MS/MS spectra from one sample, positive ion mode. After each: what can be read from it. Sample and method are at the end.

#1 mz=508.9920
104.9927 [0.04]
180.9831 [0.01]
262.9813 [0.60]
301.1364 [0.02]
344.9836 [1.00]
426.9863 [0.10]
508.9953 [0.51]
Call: Likely inorganic or metal-containing ion. Eluted at 0.4 min.

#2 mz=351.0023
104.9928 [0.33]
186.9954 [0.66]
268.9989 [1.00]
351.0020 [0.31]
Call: Reads as salt cluster ion (C8H12O8Na5+). Eluted at 0.4 min.

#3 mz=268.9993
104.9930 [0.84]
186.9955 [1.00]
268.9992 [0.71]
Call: Reads as salt cluster ion (C6H9O6Na4+). Eluted at 0.4 min.

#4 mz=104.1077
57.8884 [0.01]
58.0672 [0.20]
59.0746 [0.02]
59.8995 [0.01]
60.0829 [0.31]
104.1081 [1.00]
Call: The ion is C5H14NO+. A better scan would help confirm this. Eluted at 0.4 min.

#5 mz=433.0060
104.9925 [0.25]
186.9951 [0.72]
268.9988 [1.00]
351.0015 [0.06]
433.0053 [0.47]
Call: Reads as salt cluster ion (C10H15O10Na6+). Eluted at 0.4 min.

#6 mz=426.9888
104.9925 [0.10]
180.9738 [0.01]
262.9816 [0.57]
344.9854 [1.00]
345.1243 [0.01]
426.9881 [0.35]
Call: Likely inorganic or metal-containing ion. A better scan would help confirm this. Eluted at 0.4 min.

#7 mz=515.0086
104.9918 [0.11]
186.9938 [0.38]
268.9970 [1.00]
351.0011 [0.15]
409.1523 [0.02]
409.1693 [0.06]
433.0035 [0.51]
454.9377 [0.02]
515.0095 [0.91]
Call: Reads as salt cluster ion (C12H18O12Na7+). Eluted at 0.4 min.

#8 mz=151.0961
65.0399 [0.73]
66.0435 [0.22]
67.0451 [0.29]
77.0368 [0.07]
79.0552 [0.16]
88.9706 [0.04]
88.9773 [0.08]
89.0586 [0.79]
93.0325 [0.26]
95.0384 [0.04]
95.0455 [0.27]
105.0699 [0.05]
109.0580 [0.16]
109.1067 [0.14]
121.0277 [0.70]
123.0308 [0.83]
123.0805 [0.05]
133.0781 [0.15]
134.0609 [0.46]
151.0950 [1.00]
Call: Peaks explained: 89.0586 C4H9O2+, 79.0552 C6H7+, 65.0399 C5H5+. Ion formula probably C6H15O4+. Eluted at 0.4 min.

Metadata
Source: Mus musculus
Sample: material: lipid standards; strain: C57BL/6; run type: standard
Project: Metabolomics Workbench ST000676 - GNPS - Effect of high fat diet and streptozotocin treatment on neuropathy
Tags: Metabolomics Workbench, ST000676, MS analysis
